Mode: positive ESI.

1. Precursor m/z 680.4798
(439.203, 25) C26H32O4P+;(440.208, 7)
(495.265, 100) C30H40O4P+ (C12H27N lost);(496.269, 40)
(551.329, 77) C34H48O4P+ (C8H19N lost);(552.330, 25)
(607.390, 64) C38H56O4P+ (C4H11N lost);(608.394, 25)
(663.453, 36) C42H64O4P+ (NH3 lost);(664.452, 21) C41H63NO4P+ (CH4 lost)
Annotation: Tentative composition C42H67NO4P+. Likely class: Organic phosphoric acids and derivatives. (p = 0.86). RT 7.5 min.

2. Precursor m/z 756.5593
(98.984, 5) H4O4P+;(124.999, 4) C2H6O4P+
(184.033, 5);(184.073, 100) C5H15NO4P+
(185.080, 5) C9H13O4+;(756.556, 29) precursor
Annotation: Likely formula C42H78NO8P ([M+H]+, ion C42H79NO8P+). Likely class: Glycerophospholipids. (p = 0.93). RT 7.1 min.

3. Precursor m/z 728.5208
(146.983, 49) C4H4O4P+;(184.075, 100) C12H10NO+
(264.273, 15);(523.474, 21)
(542.492, 18) C36H64NO2+ (C4H11O6P lost);(545.455, 18) C35H61O4+ (C5H14NO4P lost)
(666.484, 15) C38H69NO6P+ (C2H6O2 lost);(725.490, 14)
(725.844, 15);(726.170, 19)
Annotation: Likely the lipid PC 32:3 (C40H74NO8P, [M+H]+). (p = 0.76). RT 8.0 min.

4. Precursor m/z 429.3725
(137.096, 10) C9H13O+;(149.096, 15) C10H13O+
(163.112, 17) C11H15O+;(165.091, 100) C10H13O2+
(166.094, 13);(177.091, 23) C11H13O2+
(191.106, 17) C12H15O2+;(205.122, 25) C13H17O2+
(219.137, 10) C14H19O2+;(429.371, 9) precursor
Annotation: Likely formula C29H48O2 ([M+H]+, ion C29H49O2+). Likely class: Prenol lipids. (p = 0.72). RT 7.8 min.
Ranked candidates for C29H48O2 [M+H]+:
C=C(C)CCCC(C)CCCC(C)CCCC1(C)CCc2c(C)c(O)c(C)c(C)c2O1, p=0.30
C=C(C)C(CCC(C)CCCC(C)C)CCC1(C)CCc2c(C)c(O)c(C)c(C)c2O1, p=0.03
none of these, p=0.67

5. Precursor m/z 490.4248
(107.082, 6);(119.087, 6)
(123.115, 6);(147.081, 9)
(149.098, 6);(165.091, 39) C10H13O2+
(207.101, 100) C12H15O3+;(208.103, 13)
(431.391, 6);(473.382, 8)
Annotation: Likely formula C31H52O3 ([M+NH4]+, ion C31H56NO3+). Likely class: Prenol lipids. This scan alone may not settle the call. (p = 0.71). RT 7.8 min.
Ranked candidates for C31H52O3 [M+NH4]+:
alpha-TOCHOPHERYL ACETATE, CC(=O)Oc1c(C)c(C)c2c(c1C)CCC(C)(CCCC(C)CCCC(C)CCCC(C)C)O2, p=0.27
none of these, p=0.73

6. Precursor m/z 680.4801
(384.138, 12) C21H23NO4P+;(439.211, 13)
(495.266, 100) C30H40O4P+ (C12H27N lost);(496.271, 29)
(551.328, 100) C34H48O4P+ (C8H19N lost);(552.332, 52) C34H49O4P+•
(553.335, 18);(607.392, 61) C38H56O4P+ (C4H11N lost)
(608.392, 36);(663.452, 43) C42H64O4P+ (NH3 lost)
Annotation: [M+NH4]+ of C42H63O4P, probably Tris(2,4-di-tert-butylphenyl)phosphate, CC(C)(C)c1ccc(OP(=O)(Oc2ccc(C(C)(C)C)cc2C(C)(C)C)Oc2ccc(C(C)(C)C)cc2C(C)(C)C)c(C(C)(C)C)c1. Likely class: Organic phosphoric acids and derivatives. (p = 0.76). RT 7.4 min.
Ranked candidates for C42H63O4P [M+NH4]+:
Tris(2,4-di-tert-butylphenyl)phosphate, CC(C)(C)c1ccc(OP(=O)(Oc2ccc(C(C)(C)C)cc2C(C)(C)C)Oc2ccc(C(C)(C)C)cc2C(C)(C)C)c(C(C)(C)C)c1, p=0.76
none of these, p=0.24

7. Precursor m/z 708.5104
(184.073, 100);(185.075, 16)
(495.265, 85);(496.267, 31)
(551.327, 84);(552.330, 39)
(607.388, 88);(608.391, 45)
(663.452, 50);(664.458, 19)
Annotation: Tentative composition C37H75NO9P+. This scan alone may not settle the call. RT 7.5 min.

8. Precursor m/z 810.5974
(146.983, 47) C4H4O4P+;(184.073, 100) C5H15NO4P+
(185.077, 11);(606.564, 7) C42H72NO+
(627.535, 10) C41H71O4+ (C5H14NO4P lost);(749.512, 7)
(751.518, 11);(752.530, 7)
(808.590, 14);(810.604, 16) precursor
Annotation: Likely formula C46H84NO8P ([M+H]+, ion C46H85NO8P+). Likely class: Glycerophospholipids. (p = 0.84). RT 7.0 min.

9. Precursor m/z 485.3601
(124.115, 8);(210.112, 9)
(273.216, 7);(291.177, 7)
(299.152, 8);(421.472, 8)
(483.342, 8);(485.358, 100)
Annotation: Tentative composition C29H50NaO4+. Another ion of the same compound would help confirm this. RT 7.1 min.

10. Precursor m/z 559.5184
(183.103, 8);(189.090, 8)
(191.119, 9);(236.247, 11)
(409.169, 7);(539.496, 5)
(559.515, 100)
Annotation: Tentative composition C34H68N2NaO2+. Another ion of the same compound would help confirm this. RT 7.5 min.

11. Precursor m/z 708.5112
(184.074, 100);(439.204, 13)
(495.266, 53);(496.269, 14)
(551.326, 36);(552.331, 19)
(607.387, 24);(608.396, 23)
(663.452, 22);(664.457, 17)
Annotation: Tentative composition C37H75NO9P+. This scan alone may not settle the call. RT 7.5 min.

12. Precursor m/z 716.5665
(252.271, 31);(253.272, 16)
(264.267, 100) C18H34N+;(265.275, 12)
(505.331, 9);(506.479, 9)
(518.487, 23) C38H62+•;(519.495, 12) C38H63+ (C2H15NO9 lost)
(536.492, 10) C38H64O+•;(698.556, 12) C40H76NO8+ (H2O lost)
Annotation: A weak lead: HexCer 34:1;O3, C40H77NO9, [M+H]+. (p = 0.69). RT 7.4 min.

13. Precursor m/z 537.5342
(264.269, 17) C18H34N+;(281.294, 12) C18H37N2+
(282.280, 100) C18H36NO+;(283.283, 15)
(284.283, 4);(299.304, 17) C18H39N2O+
(300.292, 17)
Annotation: Tentative composition C34H69N2O2+. (p = 0.63). RT 7.5 min.
Ranked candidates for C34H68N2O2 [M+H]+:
N-[2-(hexadecanoylamino)ethyl]hexadecanamide, CCCCCCCCCCCCCCCC(=O)NCCNC(=O)CCCCCCCCCCCCCCC, p=0.33
N-(2-aminoethyl)-N-hexadecanoylhexadecanamide, CCCCCCCCCCCCCCCC(=O)N(CCN)C(=O)CCCCCCCCCCCCCCC, p=0.04
none of these, p=0.63

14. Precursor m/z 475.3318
(202.121, 5) C13H16NO+;(215.131, 11) C14H17NO+•
(216.136, 5);(228.138, 5) C15H18NO+
(242.153, 9) C16H20NO+;(258.184, 100) C17H24NO+
(259.186, 16);(275.152, 9) C19H19N2+
Annotation: Tentative composition C31H43N2O2+. This scan alone may not settle the call. (p = 0.71). RT 6.7 min.

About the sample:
Organism: Mus musculus
MS platform: impact
Study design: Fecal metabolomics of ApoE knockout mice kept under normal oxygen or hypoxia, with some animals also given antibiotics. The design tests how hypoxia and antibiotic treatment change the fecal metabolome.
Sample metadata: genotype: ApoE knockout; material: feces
Data set: ApoE-Knockout Mice Hypoxia Antibiotics
Tags: Fecal, Mouse, Hypoxia
